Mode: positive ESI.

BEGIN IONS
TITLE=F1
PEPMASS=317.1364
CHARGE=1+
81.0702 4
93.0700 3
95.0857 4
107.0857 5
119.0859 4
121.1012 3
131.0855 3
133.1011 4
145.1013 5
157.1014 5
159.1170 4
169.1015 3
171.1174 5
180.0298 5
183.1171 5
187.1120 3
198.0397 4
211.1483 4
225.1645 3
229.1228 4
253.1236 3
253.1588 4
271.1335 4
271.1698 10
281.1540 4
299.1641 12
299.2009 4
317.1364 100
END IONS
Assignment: By mass alone: 171.1174 C13H15+, 159.1170 C12H15+, 133.1011 C10H13+, 131.0855 C10H11+, 121.1012 C9H13+, 119.0859 C9H11+, 107.0857 C8H11+, 95.0857 C7H11+, 93.0700 C7H9+, 81.0702 C6H9+. RT = 7.5 min

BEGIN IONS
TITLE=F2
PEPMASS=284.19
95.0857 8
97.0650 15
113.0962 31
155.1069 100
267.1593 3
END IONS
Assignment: By mass alone: 95.0857 C7H11+. RT = 7.5 min

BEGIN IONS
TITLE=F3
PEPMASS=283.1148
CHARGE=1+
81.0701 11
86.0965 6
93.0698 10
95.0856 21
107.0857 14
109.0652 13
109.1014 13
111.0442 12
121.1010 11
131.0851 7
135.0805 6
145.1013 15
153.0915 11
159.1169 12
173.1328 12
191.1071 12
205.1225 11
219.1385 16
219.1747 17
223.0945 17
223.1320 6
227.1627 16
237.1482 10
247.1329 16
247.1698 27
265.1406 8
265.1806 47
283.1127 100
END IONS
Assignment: By mass alone: 159.1169 C12H15+, 153.0915 C9H13O2+, 131.0851 C10H11+, 121.1010 C9H13+, 111.0442 C6H7O2+, 109.1014 C8H13+, 109.0652 C7H9O+, 107.0857 C8H11+, 95.0856 C7H11+, 93.0698 C7H9+, 86.0965 C5H12N+, 81.0701 C6H9+. RT = 7.6 min

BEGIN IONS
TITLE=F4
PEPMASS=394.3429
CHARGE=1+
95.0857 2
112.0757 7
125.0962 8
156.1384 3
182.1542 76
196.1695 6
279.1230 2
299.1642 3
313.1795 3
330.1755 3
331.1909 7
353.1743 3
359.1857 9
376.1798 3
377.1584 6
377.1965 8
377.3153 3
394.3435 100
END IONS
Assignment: By mass alone: 125.0962 C8H13O+, 112.0757 C6H10NO+. RT = 7.6 min

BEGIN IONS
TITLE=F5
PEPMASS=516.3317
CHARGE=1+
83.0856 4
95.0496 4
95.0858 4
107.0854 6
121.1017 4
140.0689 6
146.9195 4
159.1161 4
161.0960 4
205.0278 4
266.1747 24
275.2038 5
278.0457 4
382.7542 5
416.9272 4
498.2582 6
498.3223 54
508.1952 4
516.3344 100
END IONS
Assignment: By mass alone: 121.1017 C9H13+, 107.0854 C8H11+, 95.0858 C7H11+, 95.0496 C6H7O+, 83.0856 C6H11+. RT = 7.6 min

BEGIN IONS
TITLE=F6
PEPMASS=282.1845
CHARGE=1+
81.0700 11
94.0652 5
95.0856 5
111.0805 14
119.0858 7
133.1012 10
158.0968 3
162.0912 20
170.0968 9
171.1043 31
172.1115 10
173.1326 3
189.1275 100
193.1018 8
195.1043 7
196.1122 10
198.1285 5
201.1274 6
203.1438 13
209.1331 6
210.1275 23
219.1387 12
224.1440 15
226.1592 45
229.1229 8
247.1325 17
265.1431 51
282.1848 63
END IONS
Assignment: By mass alone: 170.0968 C12H12N+, 133.1012 C10H13+, 119.0858 C9H11+, 111.0805 C7H11O+, 95.0856 C7H11+, 94.0652 C6H8N+, 81.0700 C6H9+. RT = 7.8 min

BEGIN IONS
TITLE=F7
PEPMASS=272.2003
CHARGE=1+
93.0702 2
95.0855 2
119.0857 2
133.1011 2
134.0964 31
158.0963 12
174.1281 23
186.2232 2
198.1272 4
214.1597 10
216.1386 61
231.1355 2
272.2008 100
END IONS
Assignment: By mass alone: 174.1281 C12H16N+, 158.0963 C11H12N+, 134.0964 C9H12N+. RT = 7.8 min

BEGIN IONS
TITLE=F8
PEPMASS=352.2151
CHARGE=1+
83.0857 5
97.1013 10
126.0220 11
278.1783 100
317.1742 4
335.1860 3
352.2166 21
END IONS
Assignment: By mass alone: 97.1013 C7H13+. RT = 7.9 min

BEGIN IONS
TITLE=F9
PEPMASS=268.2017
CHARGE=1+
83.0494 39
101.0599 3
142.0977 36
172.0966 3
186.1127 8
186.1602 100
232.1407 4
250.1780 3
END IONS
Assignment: By mass alone: 142.0977 C6H12N3O+, 83.0494 C5H7O+. RT = 8.0 min

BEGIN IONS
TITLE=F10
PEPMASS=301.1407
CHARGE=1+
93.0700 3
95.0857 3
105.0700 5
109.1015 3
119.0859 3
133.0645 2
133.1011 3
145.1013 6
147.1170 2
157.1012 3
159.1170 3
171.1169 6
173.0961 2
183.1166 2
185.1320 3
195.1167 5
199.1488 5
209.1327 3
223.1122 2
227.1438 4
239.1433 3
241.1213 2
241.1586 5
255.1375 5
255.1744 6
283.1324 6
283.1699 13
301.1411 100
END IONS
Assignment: By mass alone: 171.1169 C13H15+, 159.1170 C12H15+, 147.1170 C11H15+, 133.1011 C10H13+, 119.0859 C9H11+, 109.1015 C8H13+, 105.0700 C8H9+, 95.0857 C7H11+, 93.0700 C7H9+. RT = 8.1 min

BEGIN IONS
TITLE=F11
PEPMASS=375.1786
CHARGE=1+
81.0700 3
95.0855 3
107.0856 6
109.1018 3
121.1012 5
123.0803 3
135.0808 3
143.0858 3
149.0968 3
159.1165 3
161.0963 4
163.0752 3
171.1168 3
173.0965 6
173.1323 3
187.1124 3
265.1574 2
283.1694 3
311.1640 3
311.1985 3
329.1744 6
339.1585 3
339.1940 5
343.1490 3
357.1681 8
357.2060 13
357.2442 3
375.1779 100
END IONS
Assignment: By mass alone: 173.1323 C13H17+, 171.1168 C13H15+, 159.1165 C12H15+, 143.0858 C11H11+, 135.0808 C9H11O+, 123.0803 C8H11O+, 121.1012 C9H13+, 107.0856 C8H11+, 95.0855 C7H11+, 81.0700 C6H9+. RT = 8.3 min

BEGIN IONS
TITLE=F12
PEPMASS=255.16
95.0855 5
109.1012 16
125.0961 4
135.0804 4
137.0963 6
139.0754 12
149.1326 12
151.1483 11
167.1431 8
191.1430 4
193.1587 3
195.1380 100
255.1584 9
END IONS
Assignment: By mass alone: 167.1431 C11H19O+, 151.1483 C11H19+, 149.1326 C11H17+, 137.0963 C9H13O+, 109.1012 C8H13+, 95.0855 C7H11+. RT = 8.4 min

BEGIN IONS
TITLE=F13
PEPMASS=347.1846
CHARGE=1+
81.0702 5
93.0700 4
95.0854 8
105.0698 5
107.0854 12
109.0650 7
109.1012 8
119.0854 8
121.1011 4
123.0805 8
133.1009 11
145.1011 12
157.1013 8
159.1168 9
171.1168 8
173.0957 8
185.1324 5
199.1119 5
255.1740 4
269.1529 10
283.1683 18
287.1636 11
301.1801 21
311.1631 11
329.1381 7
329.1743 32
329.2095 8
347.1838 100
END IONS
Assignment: By mass alone: 171.1168 C13H15+, 159.1168 C12H15+, 133.1009 C10H13+, 123.0805 C8H11O+, 121.1011 C9H13+, 119.0854 C9H11+, 109.1012 C8H13+, 109.0650 C7H9O+, 107.0854 C8H11+, 105.0698 C8H9+, 95.0854 C7H11+, 93.0700 C7H9+, 81.0702 C6H9+. RT = 8.4 min

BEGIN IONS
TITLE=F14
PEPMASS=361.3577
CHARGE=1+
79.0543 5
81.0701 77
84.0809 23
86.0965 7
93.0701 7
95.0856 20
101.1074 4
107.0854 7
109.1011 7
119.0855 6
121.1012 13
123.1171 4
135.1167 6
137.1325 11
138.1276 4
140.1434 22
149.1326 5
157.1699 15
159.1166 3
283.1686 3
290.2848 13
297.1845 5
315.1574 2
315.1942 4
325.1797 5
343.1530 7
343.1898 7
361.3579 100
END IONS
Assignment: By mass alone: 157.1699 C9H21N2+, 149.1326 C11H17+, 140.1434 C9H18N+, 138.1276 C9H16N+, 137.1325 C10H17+, 135.1167 C10H15+, 123.1171 C9H15+, 121.1012 C9H13+, 119.0855 C9H11+, 109.1011 C8H13+, 107.0854 C8H11+, 101.1074 C5H13N2+, 95.0856 C7H11+, 93.0701 C7H9+, 86.0965 C5H12N+, 84.0809 C5H10N+, 81.0701 C6H9+, 79.0543 C6H7+. Often a marker: 84.0809 (lysine or pipecolate immonium); isomers are possible. RT = 8.5 min

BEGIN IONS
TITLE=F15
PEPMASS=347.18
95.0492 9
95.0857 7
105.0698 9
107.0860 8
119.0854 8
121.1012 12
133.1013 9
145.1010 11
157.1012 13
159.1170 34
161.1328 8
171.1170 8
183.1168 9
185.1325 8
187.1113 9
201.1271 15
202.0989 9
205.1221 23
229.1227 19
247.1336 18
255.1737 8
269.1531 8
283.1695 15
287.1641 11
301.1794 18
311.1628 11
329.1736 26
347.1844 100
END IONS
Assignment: By mass alone: 171.1170 C13H15+, 161.1328 C12H17+, 159.1170 C12H15+, 133.1013 C10H13+, 121.1012 C9H13+, 119.0854 C9H11+, 107.0860 C8H11+, 105.0698 C8H9+, 95.0857 C7H11+, 95.0492 C6H7O+. RT = 8.6 min

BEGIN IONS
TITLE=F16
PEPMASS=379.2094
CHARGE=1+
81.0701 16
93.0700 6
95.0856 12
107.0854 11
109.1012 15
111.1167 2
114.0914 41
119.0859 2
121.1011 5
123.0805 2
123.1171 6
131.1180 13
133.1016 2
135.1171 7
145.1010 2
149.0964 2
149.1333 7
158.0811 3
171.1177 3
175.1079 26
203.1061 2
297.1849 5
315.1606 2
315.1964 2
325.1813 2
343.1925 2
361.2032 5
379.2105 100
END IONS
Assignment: By mass alone: 158.0811 C7H12NO3+, 135.1171 C10H15+, 131.1180 C6H15N2O+, 123.1171 C9H15+, 123.0805 C8H11O+, 121.1011 C9H13+, 114.0914 C6H12NO+, 109.1012 C8H13+, 107.0854 C8H11+, 95.0856 C7H11+, 93.0700 C7H9+, 81.0701 C6H9+. RT = 8.6 min

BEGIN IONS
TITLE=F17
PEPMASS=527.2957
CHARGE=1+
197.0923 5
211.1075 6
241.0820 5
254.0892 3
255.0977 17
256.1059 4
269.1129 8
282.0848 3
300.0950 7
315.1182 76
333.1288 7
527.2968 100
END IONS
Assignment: No annotation. RT = 8.7 min

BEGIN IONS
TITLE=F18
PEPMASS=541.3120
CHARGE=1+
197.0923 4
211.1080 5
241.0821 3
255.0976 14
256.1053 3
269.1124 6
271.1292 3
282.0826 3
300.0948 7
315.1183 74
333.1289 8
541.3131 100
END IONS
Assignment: No annotation. RT = 9.0 min

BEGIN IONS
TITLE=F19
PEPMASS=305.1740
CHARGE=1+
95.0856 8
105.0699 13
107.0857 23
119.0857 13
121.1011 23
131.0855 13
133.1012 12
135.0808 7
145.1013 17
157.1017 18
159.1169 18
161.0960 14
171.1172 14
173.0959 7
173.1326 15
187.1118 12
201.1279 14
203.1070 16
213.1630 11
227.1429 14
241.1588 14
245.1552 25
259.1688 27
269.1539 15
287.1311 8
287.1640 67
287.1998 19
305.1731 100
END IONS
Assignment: By mass alone: 173.1326 C13H17+, 171.1172 C13H15+, 159.1169 C12H15+, 135.0808 C9H11O+, 133.1012 C10H13+, 131.0855 C10H11+, 121.1011 C9H13+, 119.0857 C9H11+, 107.0857 C8H11+, 105.0699 C8H9+, 95.0856 C7H11+. RT = 9.1 min

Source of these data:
Source given for the study: environmental samples
Mass spectrometer: Q Exactive
Material: seawater dissolved organic matter
Method: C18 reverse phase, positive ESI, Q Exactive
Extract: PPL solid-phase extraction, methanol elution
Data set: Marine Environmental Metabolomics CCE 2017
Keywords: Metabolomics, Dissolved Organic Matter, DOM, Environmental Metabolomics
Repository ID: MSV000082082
